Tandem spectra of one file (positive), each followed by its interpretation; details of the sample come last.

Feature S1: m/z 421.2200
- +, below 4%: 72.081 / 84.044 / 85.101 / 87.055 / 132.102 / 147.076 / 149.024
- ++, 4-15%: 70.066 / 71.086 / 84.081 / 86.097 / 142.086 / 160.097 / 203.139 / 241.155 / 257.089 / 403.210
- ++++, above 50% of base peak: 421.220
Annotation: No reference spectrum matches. Ranked ion formulas (unconfirmed): C19H29N6O5+ (score 0.42, explains 100%). Losses from the precursor: H2O to 403.210, C6H12O6 to 241.155. Small ions: 147.076 C5H11N2O3+, 87.055 C3H7N2O+, 86.097 C5H12N+, 85.101 C6H13+, 84.081 C5H10N+, 84.044 C4H6NO+, 72.081 C4H10N+, 71.086 C5H11+, 70.066 C4H8N+. Commonly read as 86.097 (leucine or isoleucine immonium), 84.081 (lysine or pipecolate immonium), 84.044 (glutamate or glutamine fragment), though other structures fit. Observed at 39 s.

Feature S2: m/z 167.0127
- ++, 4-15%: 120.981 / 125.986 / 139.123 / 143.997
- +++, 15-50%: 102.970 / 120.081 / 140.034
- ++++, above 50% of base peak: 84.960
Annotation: Reads as calcium adduct ion (CaC5H7N2O2+). Confidence 0.86. Observed at 38 s.

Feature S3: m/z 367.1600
- +++, 15-50%: 70.065 [C4H8N+] / 72.081 [C4H10N+] / 84.081 [C5H10N+] / 88.040 [C3H6NO2+] / 110.071 [C5H8N3+] / 120.045 [C7H6NO+] / 120.081 [C8H10N+] / 129.102 [C6H13N2O+] / 141.066 [C6H9N2O2+] / 158.092 [C6H12N3O2+] / 159.077 [C6H11N2O3+] / 165.055 [C9H9O3+] / 166.086 [C9H12NO2+] / 186.087 [C7H12N3O3+]
- ++++, above 50% of base peak: 86.097 [C5H12N+] / 136.076 [C8H10NO+] / 182.081 [C9H12NO3+] / 201.123 [C9H17N2O3+]
Annotation: C16H23N4O6+; most likely C16H22N4O6 as [M+H]+. No structure assigned. Confidence 0.88. Observed at 34 s.

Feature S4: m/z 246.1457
- ++, 4-15%: 83.049 [C5H7O+] / 84.081 [C5H10N+] / 100.076 [C5H10NO+] / 246.145 [C10H20N3O4+ (precursor)]
- +++, 15-50%: 69.070 [C5H9+] / 104.053 / 110.024 [C5H4NO2+] / 116.071 [C5H10NO2+] / 132.102 [C6H14NO2+] / 183.113 [C9H15N2O2+ (CH5NO2 lost)] / 200.140 [C9H18N3O2+ (CH2O2 lost)] / 229.118 [C10H17N2O4+ (NH3 lost)]
- ++++, above 50% of base peak: 86.097 [C5H12N+] / 87.055 [C3H7N2O+] / 141.102 [C7H13N2O+] / 166.086 [C9H12NO2+ (CH8N2O2 lost)] / 187.108 [C8H15N2O3+ (C2H5NO lost)] / 212.092
Annotation: C10H20N3O4+; most likely C10H19N3O4 as [M+H]+. No structure assigned. Class: Carboxylic acids and derivatives. Confidence 1.00. Observed at 35 s.
Structure candidates for C10H19N3O4 [M+H]+, most likely first: Asparaginyl-Isoleucine, CCC(C)C(NC(=O)C(N)CC(N)=O)C(=O)O 11%; Asn-Leu, CC(C)CC(NC(=O)C(N)CC(N)=O)C(=O)O 5%; something else 84%

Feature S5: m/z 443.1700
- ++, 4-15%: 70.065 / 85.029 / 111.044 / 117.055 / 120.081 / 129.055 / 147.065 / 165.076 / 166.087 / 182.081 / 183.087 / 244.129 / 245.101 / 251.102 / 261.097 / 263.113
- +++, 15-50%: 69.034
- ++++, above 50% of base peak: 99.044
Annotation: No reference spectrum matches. Formula: undetermined. Small ions: 120.081 C8H10N+, 117.055 C5H9O3+, 85.029 C4H5O2+, 70.065 C4H8N+, 69.034 C4H5O+. Observed at 33 s.

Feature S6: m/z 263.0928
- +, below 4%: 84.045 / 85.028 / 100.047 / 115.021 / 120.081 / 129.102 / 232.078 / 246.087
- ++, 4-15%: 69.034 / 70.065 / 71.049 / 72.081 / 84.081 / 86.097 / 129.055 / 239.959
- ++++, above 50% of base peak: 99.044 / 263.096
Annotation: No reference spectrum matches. Formula: undetermined. Small ions: 120.081 C8H10N+, 84.081 C5H10N+, 72.081 C4H10N+, 70.065 C4H8N+, 69.034 C4H5O+. Observed at 32 s.

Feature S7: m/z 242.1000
- +, below 4%: 128.032 [C3H7NNaO3+] / 129.065 / 223.988
- ++, 4-15%: 70.065 [C4H8N+] / 72.081 [C4H10N+] / 84.045 [C4H6NO+] / 84.081 [C5H10N+] / 112.037 [C3H7NNaO2+] / 129.102 / 132.102 [C6H14NO2+] / 153.053 [C6H10NaO3+ (C3H7NO2 lost)] / 182.081 [C9H12NO3+ (H5NaO2 lost)] / 196.145 / 197.129 / 224.090 [C9H15NNaO4+ (H2O lost)]
- +++, 15-50%: 83.061 / 86.097 [C5H12N+]
- ++++, above 50% of base peak: 242.100 [C9H17NNaO5+ (precursor)]
Annotation: Likely pantothenic acid, CC(C)(CO)C(O)C(=O)NCCC(=O)O (C9H17NO5, [M+Na]+). Confidence 0.73. Observed at 37 s.
Structure candidates for C9H17NO5 [M+Na]+, most likely first: pantothenic acid, CC(C)(CO)C(O)C(=O)NCCC(=O)O 73%; something else 27%

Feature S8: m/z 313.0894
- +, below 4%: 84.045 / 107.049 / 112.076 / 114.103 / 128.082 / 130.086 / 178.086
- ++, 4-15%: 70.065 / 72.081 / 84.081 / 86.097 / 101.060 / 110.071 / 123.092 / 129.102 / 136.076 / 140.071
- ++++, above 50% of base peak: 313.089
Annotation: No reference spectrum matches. Ranked ion formulas (unconfirmed): C10H13N6O6+ (score 0.34, explains 100%). Small ions: 123.092 C7H11N2+, 86.097 C5H12N+, 84.081 C5H10N+, 84.045 C4H6NO+, 72.081 C4H10N+, 70.065 C4H8N+. Commonly read as 86.097 (leucine or isoleucine immonium), 84.081 (lysine or pipecolate immonium), 84.045 (glutamate or glutamine fragment), though other structures fit. Observed at 36 s.

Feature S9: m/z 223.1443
- +, below 4%: 163.062
- ++, 4-15%: 59.050 [C3H7O+] / 102.063 / 124.095 / 165.102 [C9H13N2O+ (C3H6O lost)]
- +++, 15-50%: 55.055 [C4H7+] / 83.049 [C5H7O+]
- ++++, above 50% of base peak: 101.060 [C5H9O2+] / 123.092 [C7H11N2+] / 223.144 [C12H19N2O2+ (precursor)]
Annotation: Tentative composition C12H19N2O2+. Confidence 0.84. Observed at 33 s.

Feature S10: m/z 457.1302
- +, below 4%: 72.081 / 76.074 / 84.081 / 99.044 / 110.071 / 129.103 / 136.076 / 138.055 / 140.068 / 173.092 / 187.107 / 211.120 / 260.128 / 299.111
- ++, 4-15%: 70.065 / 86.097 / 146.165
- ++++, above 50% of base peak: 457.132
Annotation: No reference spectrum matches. Formula: undetermined. Small ions: 173.092 C7H13N2O3+, 146.165 C7H20N3+, 129.103 C6H13N2O+, 86.097 C5H12N+, 84.081 C5H10N+, 72.081 C4H10N+, 70.065 C4H8N+. Commonly read as 86.097 (leucine or isoleucine immonium), 70.065 (proline immonium), though other structures fit. Observed at 36 s.

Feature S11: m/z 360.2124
- ++, 4-15%: 70.066 [C4H8N+] / 130.106 / 148.061 [C5H10NO4+] / 230.077 [C8H12N3O5+]
- +++, 15-50%: 72.081 [C4H10N+] / 84.081 [C5H10N+] / 213.160 [C11H21N2O2+]
- ++++, above 50% of base peak: 86.097 [C5H12N+] / 129.102 [C6H13N2O+] / 185.165 [C10H21N2O+]
Annotation: [M+H]+ of C16H29N3O6; a weak lead is Leu-Val-Glu, CC(C)CC(N)C(=O)NC(C(=O)NC(CCC(=O)O)C(=O)O)C(C)C or something close to it. Confidence 0.51. Observed at 42 s.
Structure candidates for C16H29N3O6 [M+H]+, most likely first: Val-Ile-Glu, CCC(C)C(NC(=O)C(N)C(C)C)C(=O)NC(CCC(=O)O)C(=O)O 6%; Leu-Val-Glu, CC(C)CC(N)C(=O)NC(C(=O)NC(CCC(=O)O)C(=O)O)C(C)C 4%; Ile-Val-Glu, CCC(C)C(N)C(=O)NC(C(=O)NC(CCC(=O)O)C(=O)O)C(C)C 4%; something else 86%

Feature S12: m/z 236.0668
- ++, 4-15%: 70.064 / 72.080 / 84.080 / 86.095 / 114.103 / 120.081 [C8H10N+] / 129.102 / 148.112 / 159.065 / 167.154 / 178.061 [C8H8N3O2+ (C2H2O2 lost)] / 219.059
- +++, 15-50%: 190.061 [C9H8N3O2+ (CH2O2 lost)] / 236.067 [C10H10N3O4+ (precursor)]
- ++++, above 50% of base peak: 218.056 [C10H8N3O3+ (H2O lost)]
Annotation: C10H10N3O4+; most likely C10H9N3O4 as [M+H]+. No structure assigned. This scan alone may not settle the call. Confidence 0.88. Observed at 35 s.

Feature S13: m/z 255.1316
- ++, 4-15%: 70.065 [C4H8N+] / 72.081 [C4H10N+] / 84.081 [C5H10N+] / 86.097 [C5H12N+] / 101.060 [C5H9O2+] / 123.092 [C7H11N2+] / 138.055 [C7H8NO2+] / 140.082 / 156.066 [C7H10NO3+ (C3H10NNaO lost)] / 211.105 [C8H16N2NaO3+ (C2H4O lost)] / 213.923 / 232.928
- +++, 15-50%: 114.103 / 142.047 [C4H9NNaO3+] / 195.113 [C10H15N2O2+ (H5NaO2 lost)] / 196.096 [C10H14NO3+ (H6NNaO lost)] / 209.128
- ++++, above 50% of base peak: 255.131 [C10H20N2NaO4+ (precursor)]
Annotation: C10H20N2NaO4+; most likely C10H20N2O4 as [M+Na]+. No structure assigned. This scan alone may not settle the call. Confidence 0.72. Observed at 39 s.

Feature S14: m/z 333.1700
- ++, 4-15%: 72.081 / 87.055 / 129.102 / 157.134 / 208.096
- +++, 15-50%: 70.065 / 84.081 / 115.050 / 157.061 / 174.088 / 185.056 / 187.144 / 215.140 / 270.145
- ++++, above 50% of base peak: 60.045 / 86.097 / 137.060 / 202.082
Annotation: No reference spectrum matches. Formula: undetermined. Small ions: 115.050 C4H7N2O2+, 87.055 C3H7N2O+, 86.097 C5H12N+, 84.081 C5H10N+, 72.081 C4H10N+, 70.065 C4H8N+, 60.045 C2H6NO+. Commonly read as 86.097 (leucine or isoleucine immonium), 84.081 (lysine or pipecolate immonium), 70.065 (proline immonium), though other structures fit. Observed at 36 s.

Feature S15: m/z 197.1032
- +, below 4%: 70.065 [C4H8N+] / 111.092 [C6H11N2+ (C2H2N2O2 lost)] / 162.066 [C8H8N3O+ (H2O + NH3 lost)] / 179.070 [C8H9N3O2+•]
- ++, 4-15%: 84.081 [C5H10N+] / 120.045 [C7H6NO+ (CH7N3O lost)] / 120.081 / 136.076 / 136.087 [C7H10N3+ (CH3NO2 lost)] / 137.060 / 153.114 [C7H13N4+ (CO2 lost)] / 155.082 [C7H11N2O2+ (CH2N2 lost)] / 174.985
- +++, 15-50%: 60.056 / 94.065 [C6H8N+] / 137.071 [C7H9N2O+ (CH4N2O lost)] / 138.055 [C7H8NO2+ (CH5N3 lost)]
- ++++, above 50% of base peak: 197.103 [C8H13N4O2+ (precursor)]
Annotation: Tentative composition C8H13N4O2+. Confidence 0.75. Observed at 35 s.

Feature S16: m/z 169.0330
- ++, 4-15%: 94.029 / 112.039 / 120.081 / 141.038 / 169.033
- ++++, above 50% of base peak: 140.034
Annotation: [M+H]+ of C7H5NO4; a weak lead is 2,6-Pyridinedicarboxylic acid, O=C(O)c1cccc(C(=O)O)n1 or something close to it. What was isolated is the M+1 isotope of that ion. Confidence 0.60. Observed at 33 s.

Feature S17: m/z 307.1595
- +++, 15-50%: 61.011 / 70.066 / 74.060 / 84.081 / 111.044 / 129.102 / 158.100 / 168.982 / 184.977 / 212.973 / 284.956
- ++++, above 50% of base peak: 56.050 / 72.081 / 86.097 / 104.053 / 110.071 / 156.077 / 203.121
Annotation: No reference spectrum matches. Formula: undetermined. Small ions: 86.097 C5H12N+, 84.081 C5H10N+, 74.060 C3H8NO+, 72.081 C4H10N+, 70.066 C4H8N+, 56.050 C3H6N+. Commonly read as 86.097 (leucine or isoleucine immonium), 84.081 (lysine or pipecolate immonium), 70.066 (proline immonium), though other structures fit. Observed at 35 s.

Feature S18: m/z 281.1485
- ++, 4-15%: 70.065 [C4H8N+] / 72.081 [C4H10N+] / 83.049 [C5H7O+] / 86.097 [C5H12N+] / 120.081 [C8H10N+] / 138.092 [C8H12NO+] / 156.102 [C8H14NO2+] / 174.088
- +++, 15-50%: 55.055 [C4H7+] / 60.045 [C2H6NO+] / 84.081 [C5H10N+] / 99.044 [C5H7O2+] / 101.060 [C5H9O2+] / 129.102 [C6H13N2O+] / 135.092 [C8H11N2+] / 163.087 [C9H11N2O+] / 181.097 [C9H13N2O2+]
- ++++, above 50% of base peak: 281.149 [C14H21N2O4+ (precursor)]
Annotation: C14H21N2O4+; most likely C14H20N2O4 as [M+H]+. No structure assigned. Confidence 0.73. Observed at 33 s.

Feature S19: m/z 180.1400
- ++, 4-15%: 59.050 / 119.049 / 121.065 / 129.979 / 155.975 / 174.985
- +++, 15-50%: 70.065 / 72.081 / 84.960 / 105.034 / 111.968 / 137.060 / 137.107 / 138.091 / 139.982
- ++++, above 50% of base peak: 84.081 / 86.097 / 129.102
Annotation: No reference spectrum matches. Formula: undetermined. Small ions: 86.097 C5H12N+, 84.081 C5H10N+, 72.081 C4H10N+, 70.065 C4H8N+, 59.050 C3H7O+. Commonly read as 86.097 (leucine or isoleucine immonium), 84.081 (lysine or pipecolate immonium), 70.065 (proline immonium), though other structures fit. Observed at 43 s.

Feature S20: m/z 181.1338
- +, below 4%: 56.965 / 70.065 [C4H8N+] / 72.081 [C4H10N+] / 84.081 [C5H10N+ (C5H7NO lost)] / 86.096 [C5H12N+ (C5H5NO lost)] / 105.034 / 111.969 / 116.966 / 123.044 / 129.102 [C6H13N2O+ (C4H4 lost)] / 129.979 / 134.097 [C9H12N+ (CH5NO lost)] / 136.076 [C8H10NO+ (C2H7N lost)] / 138.111 / 139.982 / 164.071
- +++, 15-50%: 137.107 [C8H13N2+ (C2H4O lost)]
- ++++, above 50% of base peak: 181.134 [C10H17N2O+ (precursor)]
Annotation: Tentative composition C10H17N2O+. This scan alone may not settle the call. Confidence 0.75. Observed at 38 s.

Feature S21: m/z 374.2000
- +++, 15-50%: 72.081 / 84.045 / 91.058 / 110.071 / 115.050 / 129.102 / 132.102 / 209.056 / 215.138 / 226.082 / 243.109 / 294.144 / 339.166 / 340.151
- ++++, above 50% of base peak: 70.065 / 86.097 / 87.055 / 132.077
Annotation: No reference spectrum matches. Formula: undetermined. Small ions: 132.102 C6H14NO2+, 115.050 C4H7N2O2+, 87.055 C3H7N2O+, 86.097 C5H12N+, 84.045 C4H6NO+, 72.081 C4H10N+, 70.065 C4H8N+. Commonly read as 86.097 (leucine or isoleucine immonium), 84.045 (glutamate or glutamine fragment), 70.065 (proline immonium), though other structures fit. Observed at 41 s.

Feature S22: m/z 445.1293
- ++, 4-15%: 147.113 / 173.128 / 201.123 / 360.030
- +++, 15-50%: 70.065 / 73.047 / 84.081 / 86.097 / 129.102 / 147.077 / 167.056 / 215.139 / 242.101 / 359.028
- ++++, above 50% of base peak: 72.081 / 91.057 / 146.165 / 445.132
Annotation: Likely metal adduct ion. This scan alone may not settle the call. Confidence 0.94. Observed at 37 s.

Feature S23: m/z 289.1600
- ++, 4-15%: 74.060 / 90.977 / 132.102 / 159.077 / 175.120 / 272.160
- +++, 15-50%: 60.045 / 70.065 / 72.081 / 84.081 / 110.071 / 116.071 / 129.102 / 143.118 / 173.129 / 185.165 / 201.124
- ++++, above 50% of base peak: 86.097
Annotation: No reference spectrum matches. Formula: undetermined. Small ions: 116.071 C5H10NO2+, 86.097 C5H12N+, 84.081 C5H10N+, 74.060 C3H8NO+, 72.081 C4H10N+, 70.065 C4H8N+, 60.045 C2H6NO+. Commonly read as 86.097 (leucine or isoleucine immonium), 84.081 (lysine or pipecolate immonium), 70.065 (proline immonium), though other structures fit. Observed at 40 s.

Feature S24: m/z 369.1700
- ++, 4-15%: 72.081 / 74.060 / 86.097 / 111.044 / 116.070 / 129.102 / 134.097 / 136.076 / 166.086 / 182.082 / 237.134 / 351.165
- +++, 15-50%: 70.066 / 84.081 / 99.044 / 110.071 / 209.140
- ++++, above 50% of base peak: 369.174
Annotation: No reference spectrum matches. Formula: undetermined. Small ions: 134.097 C9H12N+, 116.070 C5H10NO2+, 86.097 C5H12N+, 84.081 C5H10N+, 74.060 C3H8NO+, 72.081 C4H10N+, 70.066 C4H8N+. Commonly read as 86.097 (leucine or isoleucine immonium), 84.081 (lysine or pipecolate immonium), 70.066 (proline immonium), though other structures fit. Observed at 40 s.

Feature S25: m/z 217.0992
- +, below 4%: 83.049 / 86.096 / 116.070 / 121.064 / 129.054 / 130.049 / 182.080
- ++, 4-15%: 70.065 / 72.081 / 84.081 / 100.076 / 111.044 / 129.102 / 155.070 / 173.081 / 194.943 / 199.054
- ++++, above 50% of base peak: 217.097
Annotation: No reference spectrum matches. Formula: undetermined. Small ions: 116.070 C5H10NO2+, 86.096 C5H12N+, 84.081 C5H10N+, 72.081 C4H10N+, 70.065 C4H8N+. Commonly read as 86.096 (leucine or isoleucine immonium), 84.081 (lysine or pipecolate immonium), 70.065 (proline immonium), though other structures fit. Observed at 42 s.

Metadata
Sample origin: Rattus norvegicus
Instrument: Q Exactive
Sample: material: feces
Project: ONR RatStudy
